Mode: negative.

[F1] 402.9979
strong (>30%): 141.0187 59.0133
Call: Reads as salt cluster ion (C8H15O12PNa3-). (p = 0.97). RT 5.0 min.

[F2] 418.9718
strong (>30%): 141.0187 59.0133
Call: Reads as salt cluster ion (C10H15O10Na2K2-). (p = 0.90). RT 5.0 min.

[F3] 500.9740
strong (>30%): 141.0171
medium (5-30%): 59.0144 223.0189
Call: Reads as salt cluster ion (C12H18O12Na3K2-). (p = 0.81). RT 5.0 min.

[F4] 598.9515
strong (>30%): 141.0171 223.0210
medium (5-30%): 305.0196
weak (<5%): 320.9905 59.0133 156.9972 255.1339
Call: Reads as salt cluster ion (C12H21O16PNa3K2-). (p = 0.83). RT 5.0 min.

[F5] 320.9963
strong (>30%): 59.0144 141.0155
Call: Reads as salt cluster ion (C8H12O8Na2K-). (p = 0.97). RT 5.0 min.

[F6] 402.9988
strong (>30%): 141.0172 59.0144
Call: Reads as salt cluster ion (C10H15O10Na3K-). (p = 0.95). RT 5.0 min.

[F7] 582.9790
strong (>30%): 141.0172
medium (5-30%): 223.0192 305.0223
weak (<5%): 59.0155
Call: Reads as salt cluster ion (C12H21O16PNa4K-). (p = 0.52). RT 5.0 min.

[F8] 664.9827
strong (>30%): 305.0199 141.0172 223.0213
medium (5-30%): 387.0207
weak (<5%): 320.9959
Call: Reads as salt cluster ion (C16H24O16Na5K2-). (p = 0.86). RT 5.0 min.

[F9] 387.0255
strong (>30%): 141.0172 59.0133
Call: Reads as salt cluster ion (C10H15O10Na4-). (p = 0.89). RT 5.0 min.

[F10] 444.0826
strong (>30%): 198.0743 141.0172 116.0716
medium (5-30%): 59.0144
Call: Tentative formulas, best first: C23H14N3O7-, score 0.19. By mass alone: 116.0716 C5H10NO2-, 59.0144 C2H3O2-. RT 5.0 min.

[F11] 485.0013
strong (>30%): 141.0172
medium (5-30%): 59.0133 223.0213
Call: Reads as salt cluster ion (C12H18O12Na4K-). (p = 0.81). RT 5.0 min.

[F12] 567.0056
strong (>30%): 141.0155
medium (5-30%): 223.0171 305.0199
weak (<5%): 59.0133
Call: Reads as salt cluster ion (C12H21O16PNa5-). (p = 0.65). RT 5.0 min.

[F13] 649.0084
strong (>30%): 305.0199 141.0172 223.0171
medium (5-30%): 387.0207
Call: Reads as salt cluster ion (C14H24O18PNa6-). (p = 0.87). RT 5.0 min.

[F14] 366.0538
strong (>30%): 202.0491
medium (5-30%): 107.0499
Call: Tentative formulas, best first: C18H12N3O4S-, score 0.35. RT 5.0 min.

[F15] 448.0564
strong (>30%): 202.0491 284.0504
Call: Tentative formulas, best first: C23H15NO7P-, score 0.08. RT 5.0 min.

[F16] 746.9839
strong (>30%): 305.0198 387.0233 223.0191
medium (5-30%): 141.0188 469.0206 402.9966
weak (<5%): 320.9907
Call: Reads as salt cluster ion (C16H27O20PNa6K-). (p = 0.73). RT 5.0 min.

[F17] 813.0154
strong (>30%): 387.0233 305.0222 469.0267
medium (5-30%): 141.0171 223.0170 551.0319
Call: Reads as salt cluster ion (C20H30O20Na8K-). (p = 0.69). RT 5.0 min.

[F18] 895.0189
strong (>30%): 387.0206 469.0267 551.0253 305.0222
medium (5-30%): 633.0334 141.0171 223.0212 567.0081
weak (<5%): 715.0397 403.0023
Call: Reads as salt cluster ion (C22H33O22Na9K-). (p = 0.84). RT 5.0 min.

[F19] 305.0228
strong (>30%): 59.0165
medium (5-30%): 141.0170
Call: Reads as salt cluster ion (C8H12O8Na3-). (p = 0.96). RT 5.0 min.

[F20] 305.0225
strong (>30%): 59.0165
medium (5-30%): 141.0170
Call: Reads as salt cluster ion (C8H12O8Na3-). This scan alone may not settle the call. (p = 0.94). RT 5.0 min.

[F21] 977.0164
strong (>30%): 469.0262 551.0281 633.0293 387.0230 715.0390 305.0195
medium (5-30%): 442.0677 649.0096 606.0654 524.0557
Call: Reads as salt cluster ion (C22H36O26PNa10-). (p = 0.66). RT 5.0 min.

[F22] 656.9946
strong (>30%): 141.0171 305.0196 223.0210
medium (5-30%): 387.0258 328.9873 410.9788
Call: Reads as salt cluster ion (C12H20N2O19Na7-). (p = 0.62). RT 5.1 min.

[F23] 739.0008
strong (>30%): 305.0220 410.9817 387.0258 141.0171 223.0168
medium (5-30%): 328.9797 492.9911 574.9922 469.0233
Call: Reads as salt cluster ion (C14H23N2O21Na8-). This scan alone may not settle the call. (p = 0.90). RT 5.1 min.

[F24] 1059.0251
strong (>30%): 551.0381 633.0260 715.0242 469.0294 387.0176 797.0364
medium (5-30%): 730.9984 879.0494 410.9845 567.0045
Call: Reads as salt cluster ion (C24H39O28PNa11-). (p = 0.79). RT 5.1 min.

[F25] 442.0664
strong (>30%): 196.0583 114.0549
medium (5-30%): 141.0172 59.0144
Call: Tentative formulas, best first: C24H13FN3O3S-, score 0.33. By mass alone: 59.0144 C2H3O2-. RT 5.1 min.

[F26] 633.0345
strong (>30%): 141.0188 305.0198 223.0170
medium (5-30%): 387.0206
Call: Reads as salt cluster ion (C16H24O16Na7-). (p = 0.91). RT 5.1 min.

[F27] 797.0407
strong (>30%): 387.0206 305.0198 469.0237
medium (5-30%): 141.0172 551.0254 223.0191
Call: Reads as salt cluster ion (C20H30O20Na9-). (p = 0.83). RT 5.1 min.

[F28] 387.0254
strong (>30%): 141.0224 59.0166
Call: Reads as salt cluster ion (C10H15O10Na4-). This scan alone may not settle the call. (p = 0.87). RT 5.1 min.

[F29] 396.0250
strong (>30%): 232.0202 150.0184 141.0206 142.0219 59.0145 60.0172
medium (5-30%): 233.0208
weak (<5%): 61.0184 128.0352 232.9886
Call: By mass alone: 59.0145 C2H3O2-. RT 5.1 min.

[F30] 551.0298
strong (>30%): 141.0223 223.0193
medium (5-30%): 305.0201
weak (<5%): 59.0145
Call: Reads as salt cluster ion (C14H21O14Na6-). This scan alone may not settle the call. (p = 0.92). RT 5.1 min.

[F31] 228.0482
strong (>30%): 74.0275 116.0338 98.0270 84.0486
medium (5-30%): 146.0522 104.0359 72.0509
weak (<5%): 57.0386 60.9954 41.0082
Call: Best ion formula, uncertain: C7H9F3NO4-. Another ion of the same compound would help confirm this. Much of the strong signal is not assigned to this ion. RT 5.2 min.

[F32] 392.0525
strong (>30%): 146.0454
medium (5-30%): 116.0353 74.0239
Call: Tentative formulas, best first: C18H15ClNO7-, score 0.38. By mass alone: 116.0353 C4H6NO3-, 74.0239 C2H4NO2-. RT 5.2 min.

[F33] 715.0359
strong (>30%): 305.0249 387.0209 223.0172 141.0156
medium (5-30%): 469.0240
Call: Reads as salt cluster ion (C18H27O18Na8-). (p = 0.83). RT 5.2 min.

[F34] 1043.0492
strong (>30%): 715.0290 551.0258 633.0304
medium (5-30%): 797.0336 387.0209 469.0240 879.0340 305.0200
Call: Reads as salt cluster ion (C26H39O26Na12-). (p = 0.84). RT 5.2 min.

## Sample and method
Organism: Homo sapiens
Mass spectrometer: ABI Sciex 6600 TripleTOF
Material: Cultured cells
Genotype: wild type
Strain: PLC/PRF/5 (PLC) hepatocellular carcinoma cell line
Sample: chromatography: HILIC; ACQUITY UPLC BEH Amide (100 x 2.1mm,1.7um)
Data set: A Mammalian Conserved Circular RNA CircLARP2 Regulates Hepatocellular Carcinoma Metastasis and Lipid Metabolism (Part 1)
